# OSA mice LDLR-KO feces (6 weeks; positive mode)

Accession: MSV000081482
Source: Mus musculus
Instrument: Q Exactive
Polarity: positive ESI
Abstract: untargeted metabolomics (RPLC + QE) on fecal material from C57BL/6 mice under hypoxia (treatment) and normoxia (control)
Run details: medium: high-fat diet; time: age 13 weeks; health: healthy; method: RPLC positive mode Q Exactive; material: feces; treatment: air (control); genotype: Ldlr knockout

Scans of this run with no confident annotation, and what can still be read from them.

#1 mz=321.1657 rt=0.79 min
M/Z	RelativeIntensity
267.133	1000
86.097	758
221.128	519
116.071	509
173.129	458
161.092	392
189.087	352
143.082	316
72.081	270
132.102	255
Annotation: Losses from the precursor: 3 H2O to 267.133. Fragments with one fitting formula: 116.071 C5H10NO2+, 86.097 C5H12N+, 72.081 C4H10N+. Candidate ion formulas, none certain: C13H25N2O7+ (score 0.37, explains 88%). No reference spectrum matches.

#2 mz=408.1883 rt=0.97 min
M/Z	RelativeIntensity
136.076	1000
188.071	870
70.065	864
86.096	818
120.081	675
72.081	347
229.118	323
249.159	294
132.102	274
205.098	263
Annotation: Fragments with one fitting formula: 120.081 C8H10N+, 86.096 C5H12N+, 72.081 C4H10N+, 70.065 C4H8N+. Formula: undetermined. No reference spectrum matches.

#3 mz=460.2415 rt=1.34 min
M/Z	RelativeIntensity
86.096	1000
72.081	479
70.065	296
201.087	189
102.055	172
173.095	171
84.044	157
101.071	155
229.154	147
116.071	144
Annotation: C19H34N5O8+; most likely C19H33N5O8 as [M+H]+. No structure assigned. Estimated probability 0.85.
Peak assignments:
229.154: C11H21N2O3+
201.087: C8H13N2O4+
173.095: C10H11N3+•
116.071: C5H10NO2+
102.055: C4H8NO2+
101.071: C4H9N2O+
86.096: C5H12N+
84.044: C4H6NO+
72.081: C4H10N+
70.065: C4H8N+
